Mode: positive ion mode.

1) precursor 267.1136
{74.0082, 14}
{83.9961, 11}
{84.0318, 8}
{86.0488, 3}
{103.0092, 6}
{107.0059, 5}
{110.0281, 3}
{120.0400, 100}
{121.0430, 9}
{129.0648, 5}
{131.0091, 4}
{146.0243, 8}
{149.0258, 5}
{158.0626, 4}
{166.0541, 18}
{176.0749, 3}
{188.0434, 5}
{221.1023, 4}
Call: Formula candidates: C8H19N4O4S+, score 0.09. Eluted at 50 s.

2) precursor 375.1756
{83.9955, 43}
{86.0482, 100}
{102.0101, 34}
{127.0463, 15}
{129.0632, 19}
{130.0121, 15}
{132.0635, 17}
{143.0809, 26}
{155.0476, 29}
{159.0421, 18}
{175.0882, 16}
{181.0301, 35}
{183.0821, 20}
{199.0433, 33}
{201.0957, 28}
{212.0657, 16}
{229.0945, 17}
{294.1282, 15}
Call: Unassigned. Eluted at 50 s.

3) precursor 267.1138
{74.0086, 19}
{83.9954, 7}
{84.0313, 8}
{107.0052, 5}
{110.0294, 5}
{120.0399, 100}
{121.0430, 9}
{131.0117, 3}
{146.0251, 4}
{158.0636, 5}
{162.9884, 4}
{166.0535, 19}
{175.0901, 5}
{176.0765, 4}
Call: Formula candidates: C8H19N4O4S+, score 0.26. Eluted at 56 s.

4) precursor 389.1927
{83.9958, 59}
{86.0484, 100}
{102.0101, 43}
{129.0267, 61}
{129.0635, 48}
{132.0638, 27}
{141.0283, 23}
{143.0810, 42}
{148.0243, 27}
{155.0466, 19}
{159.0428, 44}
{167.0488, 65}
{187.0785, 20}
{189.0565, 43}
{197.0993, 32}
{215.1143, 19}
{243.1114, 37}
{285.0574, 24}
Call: Small ions: 141.0283 C5H5N2O3+. Eluted at 57 s.

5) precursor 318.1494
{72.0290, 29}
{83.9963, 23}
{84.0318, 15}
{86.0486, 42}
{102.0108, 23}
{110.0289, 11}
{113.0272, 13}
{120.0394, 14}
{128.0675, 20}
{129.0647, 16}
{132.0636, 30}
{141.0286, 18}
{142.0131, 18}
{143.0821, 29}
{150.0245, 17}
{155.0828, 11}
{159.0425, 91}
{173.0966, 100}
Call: Small ions: 142.0131 C5H4NO4+, 141.0286 C5H5N2O3+. Eluted at 59 s.

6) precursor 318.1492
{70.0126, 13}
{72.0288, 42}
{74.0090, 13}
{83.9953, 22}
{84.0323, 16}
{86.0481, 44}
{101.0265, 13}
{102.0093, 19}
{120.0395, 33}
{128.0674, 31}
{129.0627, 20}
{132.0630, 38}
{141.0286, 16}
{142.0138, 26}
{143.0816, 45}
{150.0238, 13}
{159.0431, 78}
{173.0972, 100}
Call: Small ions: 142.0138 C5H4NO4+, 141.0286 C5H5N2O3+. Eluted at 61 s.

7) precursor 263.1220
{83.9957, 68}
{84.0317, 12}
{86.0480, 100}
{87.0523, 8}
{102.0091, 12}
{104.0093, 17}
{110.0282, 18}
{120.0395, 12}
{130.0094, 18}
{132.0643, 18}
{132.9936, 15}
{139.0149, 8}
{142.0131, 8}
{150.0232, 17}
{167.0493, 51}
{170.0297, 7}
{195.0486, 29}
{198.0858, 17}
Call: Small ions: 132.0643 C5H10NO3+. Eluted at 61 s.

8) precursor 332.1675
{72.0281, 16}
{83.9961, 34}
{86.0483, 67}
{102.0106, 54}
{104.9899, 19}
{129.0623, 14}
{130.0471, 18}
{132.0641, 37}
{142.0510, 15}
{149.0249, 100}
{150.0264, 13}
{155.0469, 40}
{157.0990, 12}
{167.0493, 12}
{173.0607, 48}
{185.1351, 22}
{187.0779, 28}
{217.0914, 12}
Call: Small ions: 132.0641 C5H10NO3+. Eluted at 65 s.

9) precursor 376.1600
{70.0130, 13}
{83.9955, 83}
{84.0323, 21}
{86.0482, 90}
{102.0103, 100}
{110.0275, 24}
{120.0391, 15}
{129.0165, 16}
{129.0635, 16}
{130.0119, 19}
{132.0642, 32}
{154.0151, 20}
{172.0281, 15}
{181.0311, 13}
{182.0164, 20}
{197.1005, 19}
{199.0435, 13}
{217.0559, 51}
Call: Small ions: 132.0642 C5H10NO3+. Eluted at 67 s.

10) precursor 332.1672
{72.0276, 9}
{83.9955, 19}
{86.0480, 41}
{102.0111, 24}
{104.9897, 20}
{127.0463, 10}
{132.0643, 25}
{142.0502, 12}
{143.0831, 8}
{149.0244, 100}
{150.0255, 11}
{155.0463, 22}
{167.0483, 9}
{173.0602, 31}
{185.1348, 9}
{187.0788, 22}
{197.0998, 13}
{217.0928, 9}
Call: Small ions: 132.0643 C5H10NO3+. Eluted at 69 s.

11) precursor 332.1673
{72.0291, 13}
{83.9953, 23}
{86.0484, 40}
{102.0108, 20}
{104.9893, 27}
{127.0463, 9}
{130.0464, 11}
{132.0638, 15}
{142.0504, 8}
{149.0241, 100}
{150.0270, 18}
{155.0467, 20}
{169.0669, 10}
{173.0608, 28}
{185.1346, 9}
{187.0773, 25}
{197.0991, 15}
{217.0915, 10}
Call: Small ions: 142.0504 C6H8NO3+. Eluted at 71 s.

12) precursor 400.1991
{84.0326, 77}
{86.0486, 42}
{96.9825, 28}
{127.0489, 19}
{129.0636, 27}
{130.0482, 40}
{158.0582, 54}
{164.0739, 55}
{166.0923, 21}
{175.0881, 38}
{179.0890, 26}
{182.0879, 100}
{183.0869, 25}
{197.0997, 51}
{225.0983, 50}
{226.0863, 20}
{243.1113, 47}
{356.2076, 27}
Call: Losses from the precursor: CO2 to 356.2076. Eluted at 77 s.

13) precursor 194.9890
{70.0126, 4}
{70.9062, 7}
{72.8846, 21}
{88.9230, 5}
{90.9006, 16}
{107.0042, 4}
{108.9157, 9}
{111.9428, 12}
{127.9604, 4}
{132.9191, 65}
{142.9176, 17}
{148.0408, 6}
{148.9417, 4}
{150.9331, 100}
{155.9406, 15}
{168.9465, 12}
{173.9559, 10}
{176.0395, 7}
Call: Reads as inorganic or metal-containing ion. Confidence 0.80. Eluted at 77 s.

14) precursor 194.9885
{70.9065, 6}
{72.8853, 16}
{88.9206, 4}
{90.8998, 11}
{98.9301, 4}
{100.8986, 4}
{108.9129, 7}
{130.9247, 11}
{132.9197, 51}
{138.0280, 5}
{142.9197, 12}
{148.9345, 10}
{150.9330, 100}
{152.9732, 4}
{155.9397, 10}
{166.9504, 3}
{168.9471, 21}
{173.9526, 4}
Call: Reads as inorganic or metal-containing ion. Confidence 0.80. Eluted at 82 s.

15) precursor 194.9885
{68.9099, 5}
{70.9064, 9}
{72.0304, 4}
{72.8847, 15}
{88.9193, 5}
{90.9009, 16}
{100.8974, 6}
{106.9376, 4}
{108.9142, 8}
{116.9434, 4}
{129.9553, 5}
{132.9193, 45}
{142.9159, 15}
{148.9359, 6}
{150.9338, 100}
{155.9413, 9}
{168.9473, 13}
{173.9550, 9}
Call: Reads as inorganic or metal-containing ion. Confidence 0.80. Eluted at 84 s.

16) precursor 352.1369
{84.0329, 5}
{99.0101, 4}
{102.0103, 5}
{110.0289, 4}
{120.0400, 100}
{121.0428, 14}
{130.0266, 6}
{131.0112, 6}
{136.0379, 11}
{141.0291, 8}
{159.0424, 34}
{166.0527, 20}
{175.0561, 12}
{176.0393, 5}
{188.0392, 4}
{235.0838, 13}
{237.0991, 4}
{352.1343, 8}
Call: Formula candidates: C13H26N3O4S2+, score 0.13. Eluted at 89 s.

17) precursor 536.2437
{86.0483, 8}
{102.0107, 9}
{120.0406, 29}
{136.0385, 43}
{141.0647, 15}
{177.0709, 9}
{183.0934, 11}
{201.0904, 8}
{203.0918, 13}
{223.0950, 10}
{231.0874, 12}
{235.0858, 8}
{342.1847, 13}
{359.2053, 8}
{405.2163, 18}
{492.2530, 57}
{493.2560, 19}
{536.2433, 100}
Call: Losses from the precursor: CO2 to 492.2530. Formula candidates: C26H38N3O7S+, score 0.13. Eluted at 92 s.

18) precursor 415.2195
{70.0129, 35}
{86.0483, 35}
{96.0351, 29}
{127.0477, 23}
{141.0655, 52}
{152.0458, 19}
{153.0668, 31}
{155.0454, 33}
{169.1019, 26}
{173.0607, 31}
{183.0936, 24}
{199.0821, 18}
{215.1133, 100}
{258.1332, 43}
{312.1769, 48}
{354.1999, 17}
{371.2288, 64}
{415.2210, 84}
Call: Losses from the precursor: CO2 to 371.2288. Small ions: 169.1019 C13H13+. Eluted at 96 s.

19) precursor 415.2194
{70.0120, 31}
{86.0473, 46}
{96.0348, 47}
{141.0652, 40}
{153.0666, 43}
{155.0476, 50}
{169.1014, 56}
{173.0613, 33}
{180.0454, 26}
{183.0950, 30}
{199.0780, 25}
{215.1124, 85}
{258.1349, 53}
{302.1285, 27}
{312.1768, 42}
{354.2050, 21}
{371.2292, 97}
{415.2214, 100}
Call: Losses from the precursor: CO2 to 371.2292. Small ions: 169.1014 C13H13+. Eluted at 99 s.

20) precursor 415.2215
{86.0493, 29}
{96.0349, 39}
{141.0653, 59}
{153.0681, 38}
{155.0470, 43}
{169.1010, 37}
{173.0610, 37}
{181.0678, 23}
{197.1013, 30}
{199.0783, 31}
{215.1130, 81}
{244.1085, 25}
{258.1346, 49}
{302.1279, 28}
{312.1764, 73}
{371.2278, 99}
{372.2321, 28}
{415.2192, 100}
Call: Losses from the precursor: CO2 to 371.2278. Eluted at 100 s.

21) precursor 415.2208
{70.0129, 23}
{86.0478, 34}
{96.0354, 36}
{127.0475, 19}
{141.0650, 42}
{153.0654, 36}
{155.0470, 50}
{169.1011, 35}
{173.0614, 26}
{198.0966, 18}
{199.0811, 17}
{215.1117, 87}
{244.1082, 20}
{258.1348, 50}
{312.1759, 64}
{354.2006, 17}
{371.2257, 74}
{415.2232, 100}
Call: Small ions: 169.1011 C13H13+. Eluted at 102 s.

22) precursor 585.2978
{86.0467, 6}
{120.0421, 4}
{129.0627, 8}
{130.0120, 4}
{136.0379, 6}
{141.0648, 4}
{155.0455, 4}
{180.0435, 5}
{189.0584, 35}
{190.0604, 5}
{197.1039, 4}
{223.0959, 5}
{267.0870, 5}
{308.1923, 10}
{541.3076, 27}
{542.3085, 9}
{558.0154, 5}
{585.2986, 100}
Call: Losses from the precursor: CO2 to 541.3076. Eluted at 103 s.

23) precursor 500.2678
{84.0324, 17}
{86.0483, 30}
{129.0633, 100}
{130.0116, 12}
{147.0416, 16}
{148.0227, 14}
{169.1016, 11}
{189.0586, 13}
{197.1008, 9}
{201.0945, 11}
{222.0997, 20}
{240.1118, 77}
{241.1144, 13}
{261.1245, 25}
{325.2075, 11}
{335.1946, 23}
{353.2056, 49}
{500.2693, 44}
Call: Small ions: 169.1016 C13H13+. Eluted at 105 s.

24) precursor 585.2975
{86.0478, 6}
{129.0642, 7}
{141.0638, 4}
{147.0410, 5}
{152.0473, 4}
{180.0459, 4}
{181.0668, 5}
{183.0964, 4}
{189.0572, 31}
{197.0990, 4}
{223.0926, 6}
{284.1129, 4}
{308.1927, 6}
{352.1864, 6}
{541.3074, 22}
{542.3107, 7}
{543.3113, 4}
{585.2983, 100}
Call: Losses from the precursor: CO2 to 541.3074. Eluted at 105 s.

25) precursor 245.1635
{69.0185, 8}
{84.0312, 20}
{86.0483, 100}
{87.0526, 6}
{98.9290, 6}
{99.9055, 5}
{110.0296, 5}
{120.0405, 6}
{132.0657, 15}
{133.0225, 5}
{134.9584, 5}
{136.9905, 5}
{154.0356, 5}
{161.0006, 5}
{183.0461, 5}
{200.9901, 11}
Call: Formula candidates: C15H21N2O+, score 0.14. Eluted at 110 s.

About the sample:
Mass spectrometer: impact HD
Medium: DSMZ medium 1
Setting: growth temperature 28 C
Run type: medium control
Extract: water
Project: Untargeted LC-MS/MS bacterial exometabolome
Keywords: Natural products
